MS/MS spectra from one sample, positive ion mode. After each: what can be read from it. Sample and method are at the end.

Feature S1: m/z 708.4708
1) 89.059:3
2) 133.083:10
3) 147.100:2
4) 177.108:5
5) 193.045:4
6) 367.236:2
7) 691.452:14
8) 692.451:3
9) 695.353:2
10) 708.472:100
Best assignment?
Fragments with one fitting formula: 89.059 C4H9O2+. Commonly read as 89.059 (polyethylene glycol unit), though other structures fit. RT = 3.7 min

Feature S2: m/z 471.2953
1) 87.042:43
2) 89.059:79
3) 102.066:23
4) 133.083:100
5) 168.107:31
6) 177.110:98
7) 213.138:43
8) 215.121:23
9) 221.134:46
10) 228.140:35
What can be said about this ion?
Fragments with one fitting formula: 89.059 C4H9O2+, 87.042 C4H7O2+. Commonly read as 89.059 (polyethylene glycol unit), though other structures fit. RT = 3.7 min

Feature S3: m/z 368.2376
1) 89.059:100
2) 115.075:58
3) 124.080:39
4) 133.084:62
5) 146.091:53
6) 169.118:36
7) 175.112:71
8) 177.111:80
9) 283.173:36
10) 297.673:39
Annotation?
Fragments with one fitting formula: 89.059 C4H9O2+. Commonly read as 89.059 (polyethylene glycol unit), though other structures fit. RT = 3.7 min

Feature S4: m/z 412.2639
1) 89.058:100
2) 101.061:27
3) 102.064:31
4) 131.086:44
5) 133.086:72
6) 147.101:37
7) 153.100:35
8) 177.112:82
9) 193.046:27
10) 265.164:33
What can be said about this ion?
Fragments with one fitting formula: 102.064 C3H8N3O+, 89.058 C4H9O2+. Commonly read as 89.058 (polyethylene glycol unit), though other structures fit. RT = 3.8 min

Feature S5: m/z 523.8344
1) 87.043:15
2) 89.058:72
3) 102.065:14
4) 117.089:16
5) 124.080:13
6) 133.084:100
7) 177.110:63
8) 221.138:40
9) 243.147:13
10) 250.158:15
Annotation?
Fragments with one fitting formula: 89.058 C4H9O2+, 87.043 C4H7O2+. Commonly read as 89.058 (polyethylene glycol unit), though other structures fit. RT = 3.8 min

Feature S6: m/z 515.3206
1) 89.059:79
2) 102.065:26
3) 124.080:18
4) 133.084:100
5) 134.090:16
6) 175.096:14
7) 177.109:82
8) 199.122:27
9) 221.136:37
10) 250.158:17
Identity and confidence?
Tentative composition C23H48NO11+. The selected precursor is its M+1 isotope peak. RT = 3.8 min

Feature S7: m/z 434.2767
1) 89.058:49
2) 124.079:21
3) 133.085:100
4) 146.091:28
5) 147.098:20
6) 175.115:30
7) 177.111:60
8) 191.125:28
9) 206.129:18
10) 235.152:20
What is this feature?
Fragments with one fitting formula: 146.091 C5H12N3O2+, 89.058 C4H9O2+. Commonly read as 89.058 (polyethylene glycol unit), though other structures fit. RT = 3.8 min

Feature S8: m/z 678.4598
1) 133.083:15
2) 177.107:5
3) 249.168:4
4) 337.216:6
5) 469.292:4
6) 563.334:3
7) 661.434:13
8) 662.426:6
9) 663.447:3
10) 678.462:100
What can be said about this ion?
Losses from the precursor: NH3 to 661.434. RT = 3.8 min

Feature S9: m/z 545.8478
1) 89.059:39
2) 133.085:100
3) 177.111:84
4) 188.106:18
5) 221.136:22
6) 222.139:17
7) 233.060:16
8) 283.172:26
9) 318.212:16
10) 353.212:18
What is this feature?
Fragments with one fitting formula: 89.059 C4H9O2+. Commonly read as 89.059 (polyethylene glycol unit), though other structures fit. RT = 3.9 min

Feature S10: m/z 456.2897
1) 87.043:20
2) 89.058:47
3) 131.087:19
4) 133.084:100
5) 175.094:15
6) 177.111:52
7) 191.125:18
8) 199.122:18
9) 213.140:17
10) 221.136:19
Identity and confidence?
Fragments with one fitting formula: 89.058 C4H9O2+, 87.043 C4H7O2+. Commonly read as 89.058 (polyethylene glycol unit), though other structures fit. RT = 3.9 min

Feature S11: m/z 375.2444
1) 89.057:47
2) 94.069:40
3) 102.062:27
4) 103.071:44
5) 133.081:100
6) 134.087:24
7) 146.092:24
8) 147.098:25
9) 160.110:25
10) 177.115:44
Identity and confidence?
Tentative composition C18H35N2O6+. A better scan would help confirm this. RT = 3.9 min

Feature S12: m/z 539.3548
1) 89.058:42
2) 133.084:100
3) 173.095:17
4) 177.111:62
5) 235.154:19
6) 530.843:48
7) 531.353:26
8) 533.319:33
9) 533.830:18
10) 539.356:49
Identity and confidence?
Fragments with one fitting formula: 89.058 C4H9O2+. Commonly read as 89.058 (polyethylene glycol unit), though other structures fit. RT = 3.9 min

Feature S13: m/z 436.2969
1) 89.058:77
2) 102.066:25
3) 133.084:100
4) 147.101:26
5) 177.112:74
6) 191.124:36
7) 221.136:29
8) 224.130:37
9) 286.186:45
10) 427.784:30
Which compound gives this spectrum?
Unassigned. RT = 4.0 min

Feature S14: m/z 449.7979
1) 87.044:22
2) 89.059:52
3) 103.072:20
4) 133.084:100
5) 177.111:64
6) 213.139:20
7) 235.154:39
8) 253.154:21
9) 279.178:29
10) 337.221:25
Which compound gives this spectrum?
Fragments with one fitting formula: 89.059 C4H9O2+, 87.044 C4H7O2+. Commonly read as 89.059 (polyethylene glycol unit), though other structures fit. RT = 4.0 min

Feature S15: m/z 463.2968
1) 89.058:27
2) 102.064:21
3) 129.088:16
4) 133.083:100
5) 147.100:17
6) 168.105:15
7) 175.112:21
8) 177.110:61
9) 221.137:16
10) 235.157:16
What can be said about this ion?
Fragments with one fitting formula: 89.058 C4H9O2+. Commonly read as 89.058 (polyethylene glycol unit), though other structures fit. RT = 4.0 min

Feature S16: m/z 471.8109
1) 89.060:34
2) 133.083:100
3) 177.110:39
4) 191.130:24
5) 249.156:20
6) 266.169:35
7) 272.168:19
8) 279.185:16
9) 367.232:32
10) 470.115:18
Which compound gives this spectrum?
Fragments with one fitting formula: 89.060 C4H9O2+. Commonly read as 89.060 (polyethylene glycol unit), though other structures fit. RT = 4.0 min

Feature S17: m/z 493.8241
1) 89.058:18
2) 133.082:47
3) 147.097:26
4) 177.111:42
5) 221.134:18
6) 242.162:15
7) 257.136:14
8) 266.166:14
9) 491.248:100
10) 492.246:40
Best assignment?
Fragments with one fitting formula: 89.058 C4H9O2+. Commonly read as 89.058 (polyethylene glycol unit), though other structures fit. RT = 4.1 min

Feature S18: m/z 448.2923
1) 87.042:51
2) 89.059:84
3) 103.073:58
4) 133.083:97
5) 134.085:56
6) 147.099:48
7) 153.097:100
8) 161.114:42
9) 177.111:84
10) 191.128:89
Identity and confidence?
Fragments with one fitting formula: 89.059 C4H9O2+, 87.042 C4H7O2+. Commonly read as 89.059 (polyethylene glycol unit), though other structures fit. RT = 4.2 min

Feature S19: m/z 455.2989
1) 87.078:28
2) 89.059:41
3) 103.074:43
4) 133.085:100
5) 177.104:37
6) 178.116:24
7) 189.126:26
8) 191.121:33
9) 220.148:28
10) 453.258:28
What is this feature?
Fragments with one fitting formula: 89.059 C4H9O2+. Commonly read as 89.059 (polyethylene glycol unit), though other structures fit. RT = 4.3 min

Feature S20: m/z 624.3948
1) 89.061:40 = C4H9O2+
2) 131.105:23 = C7H15O2+
3) 133.085:100 = C6H13O3+
4) 147.098:29
5) 177.112:52 = C8H17O4+
6) 221.138:33 = C10H21O5+
7) 372.225:27 = C15H34NO9+
8) 620.313:29
9) 621.895:32
10) 622.029:98
What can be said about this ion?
Tentative composition C30H58NO12+. RT = 4.3 min

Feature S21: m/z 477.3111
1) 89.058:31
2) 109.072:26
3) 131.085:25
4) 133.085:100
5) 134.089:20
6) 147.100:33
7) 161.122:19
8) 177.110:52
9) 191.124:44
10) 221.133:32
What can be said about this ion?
Fragments with one fitting formula: 89.058 C4H9O2+. Commonly read as 89.058 (polyethylene glycol unit), though other structures fit. RT = 4.3 min

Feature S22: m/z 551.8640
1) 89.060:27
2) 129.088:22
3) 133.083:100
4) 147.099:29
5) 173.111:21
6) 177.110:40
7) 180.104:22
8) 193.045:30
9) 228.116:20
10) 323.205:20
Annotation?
Fragments with one fitting formula: 89.060 C4H9O2+. Commonly read as 89.060 (polyethylene glycol unit), though other structures fit. RT = 4.4 min

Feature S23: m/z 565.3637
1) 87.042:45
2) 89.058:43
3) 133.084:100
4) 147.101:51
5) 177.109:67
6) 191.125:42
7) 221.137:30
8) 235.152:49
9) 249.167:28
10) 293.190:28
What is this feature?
Fragments with one fitting formula: 89.058 C4H9O2+, 87.042 C4H7O2+. Commonly read as 89.058 (polyethylene glycol unit), though other structures fit. RT = 4.4 min

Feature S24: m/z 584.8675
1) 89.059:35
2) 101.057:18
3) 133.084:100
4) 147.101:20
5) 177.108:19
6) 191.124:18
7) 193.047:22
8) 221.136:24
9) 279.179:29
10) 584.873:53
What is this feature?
Fragments with one fitting formula: 89.059 C4H9O2+. Commonly read as 89.059 (polyethylene glycol unit), though other structures fit. RT = 4.4 min

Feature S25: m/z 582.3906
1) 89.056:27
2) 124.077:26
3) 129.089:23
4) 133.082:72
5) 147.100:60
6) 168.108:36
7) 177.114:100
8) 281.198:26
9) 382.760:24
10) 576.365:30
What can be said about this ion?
Fragments with one fitting formula: 124.077 C7H10NO+. RT = 4.4 min

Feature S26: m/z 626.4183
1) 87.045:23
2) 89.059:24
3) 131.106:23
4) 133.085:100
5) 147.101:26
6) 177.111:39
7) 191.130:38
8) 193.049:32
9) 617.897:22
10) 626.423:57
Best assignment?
Fragments with one fitting formula: 89.059 C4H9O2+, 87.045 C4H7O2+. Commonly read as 89.059 (polyethylene glycol unit), though other structures fit. RT = 4.5 min

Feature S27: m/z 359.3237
1) 160.096:48 = C7H14NO3+
2) 183.174:6 = C12H23O+
3) 193.156:6 = C8H21N2O3+
4) 226.220:12
5) 240.232:100 = C15H30NO+
6) 241.248:9
7) 245.114:6
8) 254.133:7
9) 357.203:6
10) 359.325:54 = C20H43N2O3+ (precursor)
Identity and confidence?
Tentatively CCCCCCCCCCCC(=O)NCCC[N+](C)(C)CC(O)CO or a related isomer (C20H43N2O3, [M]+). Class: Fatty Acyls. A better scan would help confirm this. RT = 4.5 min.
Possible structures for C20H43N2O3 [M]+ (probability): CCCCCCCCCCCC(=O)NCCC[N+](C)(C)CC(O)CO (0.64); other (0.36)

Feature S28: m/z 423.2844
1) 87.045:7 = C4H7O2+
2) 149.097:12 = C10H13O+
3) 153.089:8 = C9H13O2+
4) 159.114:8 = C7H15N2O2+
5) 240.230:100 = C15H30NO+
6) 241.234:12
7) 279.027:7
8) 311.193:6
9) 365.272:10 = C19H41O4S+ (CH2N2O lost)
10) 423.283:94 = C20H43N2O5S+ (precursor)
Identity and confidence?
[M+H]+ of C20H42N2O5S; probably CCCCCCCCCCCC(=O)NCCC[N+](C)(C)CC(O)CS(=O)(=O)[O-] or a near isomer. Class: Fatty Acyls. A better scan would help confirm this. RT = 4.6 min.
Possible structures for C20H42N2O5S [M+H]+ (probability): CCCCCCCCCCCC(=O)NCCC[N+](C)(C)CC(O)CS(=O)(=O)[O-] (0.74); other (0.26)

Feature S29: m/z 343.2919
1) 94.065:5 = C6H8N+
2) 139.107:5
3) 226.213:19
4) 240.231:100 = C15H30NO+
5) 241.241:23
6) 242.238:5
7) 270.107:4
8) 282.231:5
9) 317.087:5
10) 319.147:5
Annotation?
Composition C19H39N2O3+; not identified further. Class: Carboxylic acids and derivatives. A better scan would help confirm this. RT = 4.7 min

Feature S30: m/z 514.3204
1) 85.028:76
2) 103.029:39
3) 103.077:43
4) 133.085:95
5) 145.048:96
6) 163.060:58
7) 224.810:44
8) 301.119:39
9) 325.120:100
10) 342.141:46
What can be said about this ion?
Fragments with one fitting formula: 103.077 C5H11O2+. RT = 4.7 min

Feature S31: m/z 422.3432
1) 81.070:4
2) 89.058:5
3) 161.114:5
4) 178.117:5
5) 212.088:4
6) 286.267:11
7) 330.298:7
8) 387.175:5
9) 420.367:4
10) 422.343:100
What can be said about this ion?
Fragments with one fitting formula: 89.058 C4H9O2+. Commonly read as 89.058 (polyethylene glycol unit), though other structures fit. RT = 4.8 min

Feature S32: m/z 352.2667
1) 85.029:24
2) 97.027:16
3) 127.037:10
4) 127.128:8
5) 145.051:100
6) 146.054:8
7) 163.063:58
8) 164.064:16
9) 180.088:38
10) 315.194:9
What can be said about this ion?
Fragments with one fitting formula: 85.029 C4H5O2+. RT = 4.9 min

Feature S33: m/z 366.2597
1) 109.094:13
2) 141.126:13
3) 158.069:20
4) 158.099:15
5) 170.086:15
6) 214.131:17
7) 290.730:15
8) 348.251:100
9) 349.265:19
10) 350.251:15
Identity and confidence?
Candidate ion formulas, none certain: C16H36N3O6+ (score 0.15, explains 49%). Losses from the precursor: H2O to 348.251. RT = 5.0 min

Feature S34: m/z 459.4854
1) 103.070:6
2) 147.095:9
3) 177.159:8 = C8H21N2O2+
4) 230.246:100 = C14H32NO+
5) 231.246:17
6) 416.227:6
7) 417.758:6
8) 421.356:6
9) 450.309:6
10) 459.491:52 = C28H63N2O2+ (precursor)
What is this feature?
Tentative composition C28H63N2O2+. A better scan would help confirm this. RT = 5.0 min

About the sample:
Source: Homo sapiens
Acquired on: maXis
Preparation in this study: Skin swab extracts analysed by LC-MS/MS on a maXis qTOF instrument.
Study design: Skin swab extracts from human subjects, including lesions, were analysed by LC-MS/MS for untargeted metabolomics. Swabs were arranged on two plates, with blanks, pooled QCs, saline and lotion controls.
Material: skin swab extract
Title: skin swabs
MassIVE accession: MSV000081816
